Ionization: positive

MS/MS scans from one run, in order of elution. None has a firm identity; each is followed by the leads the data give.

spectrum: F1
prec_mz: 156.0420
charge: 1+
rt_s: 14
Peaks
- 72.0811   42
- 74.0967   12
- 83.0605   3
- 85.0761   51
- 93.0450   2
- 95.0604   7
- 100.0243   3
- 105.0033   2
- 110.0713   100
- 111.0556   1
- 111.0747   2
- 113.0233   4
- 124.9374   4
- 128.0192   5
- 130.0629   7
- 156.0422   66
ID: Likely inorganic or metal-containing ion. A better scan would help confirm this. (p = 0.78)

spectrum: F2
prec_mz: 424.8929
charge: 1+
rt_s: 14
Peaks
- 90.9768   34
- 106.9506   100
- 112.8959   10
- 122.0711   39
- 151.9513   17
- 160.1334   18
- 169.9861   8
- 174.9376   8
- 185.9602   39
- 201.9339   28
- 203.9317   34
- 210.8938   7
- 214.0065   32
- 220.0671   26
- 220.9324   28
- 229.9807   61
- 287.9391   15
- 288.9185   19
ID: Likely inorganic or metal-containing ion. (p = 0.80)

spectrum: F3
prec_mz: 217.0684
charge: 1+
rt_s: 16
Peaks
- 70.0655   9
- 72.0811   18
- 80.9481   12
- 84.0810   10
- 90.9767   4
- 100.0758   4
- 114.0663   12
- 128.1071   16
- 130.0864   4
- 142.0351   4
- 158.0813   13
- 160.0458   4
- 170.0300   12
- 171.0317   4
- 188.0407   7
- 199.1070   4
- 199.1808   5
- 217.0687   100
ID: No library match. Formula: undetermined. By mass alone: 114.0663 C4H8N3O+, 70.0655 C4H8N+. Often a marker: 70.0655 (proline immonium); isomers are possible.

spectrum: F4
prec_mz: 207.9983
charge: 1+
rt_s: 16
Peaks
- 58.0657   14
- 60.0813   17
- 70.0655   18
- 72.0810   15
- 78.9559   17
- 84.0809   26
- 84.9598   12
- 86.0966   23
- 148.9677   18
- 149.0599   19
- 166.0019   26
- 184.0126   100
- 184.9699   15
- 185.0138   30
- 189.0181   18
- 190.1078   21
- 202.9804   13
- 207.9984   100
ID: Tentative composition C5H8KNNaO4+. This ion alone may not settle the call.

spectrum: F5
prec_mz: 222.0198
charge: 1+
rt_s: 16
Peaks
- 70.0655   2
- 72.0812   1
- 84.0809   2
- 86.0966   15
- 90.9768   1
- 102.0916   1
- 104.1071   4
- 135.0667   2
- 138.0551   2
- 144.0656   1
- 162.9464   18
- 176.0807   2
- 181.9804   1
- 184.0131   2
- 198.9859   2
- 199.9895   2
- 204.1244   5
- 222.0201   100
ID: Tentative composition C5H13KNO4S+. This spectrum alone may not be enough to confirm it. (p = 0.67).
Annotated peaks: m/z 70.0655 C4H8N+; m/z 72.0812 C4H10N+; m/z 84.0809 C5H10N+; m/z 86.0966 C5H12N+; m/z 102.0916 C5H12NO+; m/z 162.9464 C2H4KO4S+; m/z 222.0201 precursor
Chance of each structure for C5H13NO4S [M+K]+: choline sulfate, C[N+](C)(C)CCOS(=O)(=O)[O-], p=0.46; not listed, p=0.54

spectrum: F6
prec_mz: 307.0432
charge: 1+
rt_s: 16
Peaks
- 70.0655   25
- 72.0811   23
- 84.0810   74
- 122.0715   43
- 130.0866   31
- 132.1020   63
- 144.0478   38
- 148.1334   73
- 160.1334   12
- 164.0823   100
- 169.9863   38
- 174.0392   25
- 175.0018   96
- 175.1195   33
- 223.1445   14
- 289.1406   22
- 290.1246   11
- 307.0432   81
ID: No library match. Formula: undetermined. Losses from the precursor: C5H8O4 to 175.0018. By mass alone: 130.0866 C6H12NO2+, 84.0810 C5H10N+, 72.0811 C4H10N+, 70.0655 C4H8N+. Often a marker: 84.0810 (lysine or pipecolate immonium), 70.0655 (proline immonium); isomers are possible.

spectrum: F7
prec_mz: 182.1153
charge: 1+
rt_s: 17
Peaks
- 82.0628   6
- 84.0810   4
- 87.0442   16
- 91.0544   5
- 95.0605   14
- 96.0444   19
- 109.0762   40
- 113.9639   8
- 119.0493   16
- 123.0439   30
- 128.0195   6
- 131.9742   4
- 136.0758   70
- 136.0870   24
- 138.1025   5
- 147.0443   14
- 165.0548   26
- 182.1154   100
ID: Tentative composition C8H17NNaO2+. A better scan would help confirm this.

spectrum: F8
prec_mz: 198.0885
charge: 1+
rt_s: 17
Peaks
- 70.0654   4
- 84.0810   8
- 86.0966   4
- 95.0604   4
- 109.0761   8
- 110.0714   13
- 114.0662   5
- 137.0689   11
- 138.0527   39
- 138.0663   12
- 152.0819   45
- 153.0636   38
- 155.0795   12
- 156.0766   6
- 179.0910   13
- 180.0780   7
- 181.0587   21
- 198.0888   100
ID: The ion is C6H17NO4P+. A better scan would help confirm this.
